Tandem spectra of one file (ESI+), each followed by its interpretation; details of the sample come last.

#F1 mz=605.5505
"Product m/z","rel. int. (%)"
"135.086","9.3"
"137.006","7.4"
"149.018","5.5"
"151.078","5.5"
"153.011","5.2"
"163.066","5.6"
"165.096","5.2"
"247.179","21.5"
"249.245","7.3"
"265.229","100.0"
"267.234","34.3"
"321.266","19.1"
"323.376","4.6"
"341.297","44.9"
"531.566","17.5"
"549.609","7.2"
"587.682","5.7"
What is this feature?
Ion formula C39H73O4+; adduct and structure open. This scan alone may not settle the call. tR 54.3 min.

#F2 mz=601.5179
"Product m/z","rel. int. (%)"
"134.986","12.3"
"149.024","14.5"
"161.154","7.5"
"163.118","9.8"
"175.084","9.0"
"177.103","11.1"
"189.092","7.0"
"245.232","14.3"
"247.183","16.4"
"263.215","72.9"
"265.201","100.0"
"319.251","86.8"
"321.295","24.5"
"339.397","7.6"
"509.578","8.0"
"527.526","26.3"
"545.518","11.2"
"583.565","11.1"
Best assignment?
Ion formula probably C39H69O4+. This scan alone may not settle the call. tR 54.4 min.

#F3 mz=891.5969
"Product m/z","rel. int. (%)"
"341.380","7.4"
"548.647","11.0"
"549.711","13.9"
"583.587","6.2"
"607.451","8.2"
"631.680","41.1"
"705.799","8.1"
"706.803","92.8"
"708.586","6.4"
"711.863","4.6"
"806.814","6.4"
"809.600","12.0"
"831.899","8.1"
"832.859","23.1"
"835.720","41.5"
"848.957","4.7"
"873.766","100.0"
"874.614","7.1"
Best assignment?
Ion formula probably C47H88O13P+. Another ion of the same compound would help confirm this. Much of the strong signal is not assigned to this ion. tR 54.4 min.

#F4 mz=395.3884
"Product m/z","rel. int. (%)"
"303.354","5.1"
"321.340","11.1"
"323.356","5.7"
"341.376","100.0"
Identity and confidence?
Ion formula probably C26H51O2+. This scan alone may not settle the call. tR 54.4 min.

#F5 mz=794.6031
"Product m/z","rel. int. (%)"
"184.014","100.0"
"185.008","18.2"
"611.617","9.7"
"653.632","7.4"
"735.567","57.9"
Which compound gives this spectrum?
Ion formula probably C46H85NO7P+. This scan alone may not settle the call. tR 54.5 min.

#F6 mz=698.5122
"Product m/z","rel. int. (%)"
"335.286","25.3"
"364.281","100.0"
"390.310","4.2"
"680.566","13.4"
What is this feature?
Ion formula C39H73NO7P+; adduct and structure open. This scan alone may not settle the call. tR 54.5 min.

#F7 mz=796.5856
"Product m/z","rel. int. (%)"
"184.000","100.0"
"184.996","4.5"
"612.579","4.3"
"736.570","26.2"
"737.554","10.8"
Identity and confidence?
Ion formula probably C45H83NO8P+. tR 54.7 min.
Peak formulas, by exact mass: 184.000 C3H7NO6P+

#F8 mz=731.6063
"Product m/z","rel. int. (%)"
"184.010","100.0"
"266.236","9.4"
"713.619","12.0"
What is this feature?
Ion formula C41H84N2O6P+; adduct and structure open. This scan alone may not settle the call. tR 54.8 min.

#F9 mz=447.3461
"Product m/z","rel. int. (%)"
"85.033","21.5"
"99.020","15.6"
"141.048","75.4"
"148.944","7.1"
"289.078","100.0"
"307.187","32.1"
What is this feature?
Ion formula probably C28H47O4+. This scan alone may not settle the call. Much of the strong signal is not assigned to this ion. tR 54.9 min.

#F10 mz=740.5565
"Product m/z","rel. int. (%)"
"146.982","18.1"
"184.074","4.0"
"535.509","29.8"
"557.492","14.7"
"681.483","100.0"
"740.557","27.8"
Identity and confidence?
A weak lead: PC O-32:1, C40H80NO7P, [M+Na]+. Estimated probability 0.55. tR 55.0 min.
Peak formulas, by exact mass: 740.557 precursor | 681.483 C37H71NaO7P+ loss of C3H9N | 535.509 C35H67O3+ | 146.982 C2H5NaO4P+

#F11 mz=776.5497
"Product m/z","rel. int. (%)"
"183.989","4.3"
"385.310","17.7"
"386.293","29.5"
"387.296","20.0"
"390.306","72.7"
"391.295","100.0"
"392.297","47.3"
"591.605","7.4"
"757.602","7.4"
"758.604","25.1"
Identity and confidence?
Ion formula C45H77NO7P+; adduct and structure open. What was isolated is the M+2 isotope of that ion. tR 55.0 min.

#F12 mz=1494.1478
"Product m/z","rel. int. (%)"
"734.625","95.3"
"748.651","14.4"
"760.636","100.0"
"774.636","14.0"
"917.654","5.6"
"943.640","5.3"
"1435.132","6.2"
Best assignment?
Ion formula probably C80H164N2NaO16P2+. Another ion of the same compound would help confirm this. Much of the strong signal is not assigned to this ion. tR 55.1 min.

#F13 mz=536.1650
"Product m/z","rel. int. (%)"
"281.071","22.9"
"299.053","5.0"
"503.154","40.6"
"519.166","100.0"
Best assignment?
Likely siloxane background ion. This scan alone may not settle the call. Estimated probability 0.93. tR 55.4 min.

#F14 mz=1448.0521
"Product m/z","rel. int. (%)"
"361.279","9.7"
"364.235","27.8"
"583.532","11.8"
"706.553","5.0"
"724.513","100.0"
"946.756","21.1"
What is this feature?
Ion formula probably C82H149N2O14P2+. Another ion of the same compound would help confirm this. Much of the strong signal is not assigned to this ion. tR 55.4 min.

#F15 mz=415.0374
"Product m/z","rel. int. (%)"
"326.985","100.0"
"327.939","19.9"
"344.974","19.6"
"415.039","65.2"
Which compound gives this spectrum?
Likely inorganic or metal-containing ion. Estimated probability 0.80. tR 55.5 min.

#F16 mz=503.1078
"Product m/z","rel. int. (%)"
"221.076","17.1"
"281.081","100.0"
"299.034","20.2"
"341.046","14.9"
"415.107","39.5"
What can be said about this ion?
Likely siloxane background ion. This scan alone may not settle the call. Estimated probability 0.93. tR 55.5 min.

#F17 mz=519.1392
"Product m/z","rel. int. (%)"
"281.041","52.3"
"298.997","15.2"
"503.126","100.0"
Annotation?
Likely siloxane background ion. This scan alone may not settle the call. Estimated probability 0.93. tR 55.5 min.

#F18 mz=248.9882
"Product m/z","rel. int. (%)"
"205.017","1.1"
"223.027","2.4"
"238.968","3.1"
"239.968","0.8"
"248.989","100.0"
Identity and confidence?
Likely inorganic or metal-containing ion. This scan alone may not settle the call. Estimated probability 0.78. tR 55.6 min.

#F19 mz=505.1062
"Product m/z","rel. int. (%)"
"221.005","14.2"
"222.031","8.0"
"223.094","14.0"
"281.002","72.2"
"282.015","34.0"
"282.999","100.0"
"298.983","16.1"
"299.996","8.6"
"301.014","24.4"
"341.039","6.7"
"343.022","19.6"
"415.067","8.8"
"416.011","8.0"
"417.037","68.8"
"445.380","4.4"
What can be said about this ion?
Likely siloxane background ion. This scan alone may not settle the call. Estimated probability 0.93. tR 55.6 min.

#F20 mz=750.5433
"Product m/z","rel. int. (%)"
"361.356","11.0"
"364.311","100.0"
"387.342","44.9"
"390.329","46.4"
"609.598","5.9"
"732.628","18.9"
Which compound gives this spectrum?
Ion formula probably C43H77NO7P+. Class: Glycerophospholipids. This scan alone may not settle the call. Estimated probability 0.78. tR 55.6 min.

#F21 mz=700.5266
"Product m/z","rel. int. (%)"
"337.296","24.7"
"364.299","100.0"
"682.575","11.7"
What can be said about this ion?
Ion formula C39H75NO7P+; adduct and structure open. Class: Glycerophospholipids. This scan alone may not settle the call. Estimated probability 0.97. tR 55.7 min.

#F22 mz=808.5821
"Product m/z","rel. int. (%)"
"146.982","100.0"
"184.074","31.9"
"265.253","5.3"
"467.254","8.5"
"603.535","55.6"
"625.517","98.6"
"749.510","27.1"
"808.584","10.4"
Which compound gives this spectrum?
A weak lead: PC 36:2, C44H84NO8P, [M+Na]+. This scan alone may not settle the call. Estimated probability 0.61. tR 55.9 min.
Peak formulas, by exact mass: 808.584 precursor | 749.510 C41H75NaO8P+ loss of C3H9N | 467.254 C23H41NaO6P+ | 265.253 C18H33O+ | 146.982 C2H5NaO4P+

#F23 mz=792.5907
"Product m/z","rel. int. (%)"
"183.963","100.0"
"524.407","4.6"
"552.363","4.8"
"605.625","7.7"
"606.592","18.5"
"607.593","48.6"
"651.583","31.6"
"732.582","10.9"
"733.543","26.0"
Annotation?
Ion formula probably C46H83NO7P+. tR 55.9 min.

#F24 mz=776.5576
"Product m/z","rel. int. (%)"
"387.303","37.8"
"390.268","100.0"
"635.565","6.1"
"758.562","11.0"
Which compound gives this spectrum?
Ion formula C45H79NO7P+; adduct and structure open. Class: Glycerophospholipids. This scan alone may not settle the call. Estimated probability 0.96. tR 56.0 min.
Peak formulas, by exact mass: 387.303 C22H44O3P+

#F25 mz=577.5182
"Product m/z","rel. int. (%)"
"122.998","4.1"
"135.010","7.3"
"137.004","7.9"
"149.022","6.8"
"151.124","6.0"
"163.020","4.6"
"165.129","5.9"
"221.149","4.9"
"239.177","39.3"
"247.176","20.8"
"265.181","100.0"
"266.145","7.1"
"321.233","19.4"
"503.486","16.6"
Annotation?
Ion formula probably C37H69O4+. This scan alone may not settle the call. tR 56.1 min.

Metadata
Organism: Homo sapiens
Acquired on: LTQ Orbitrap Velos
Material: Calu-3 2B4 cells
Treatment: mock infection
Time: 18 hours
Method: lipidomics, positive mode
Dataset: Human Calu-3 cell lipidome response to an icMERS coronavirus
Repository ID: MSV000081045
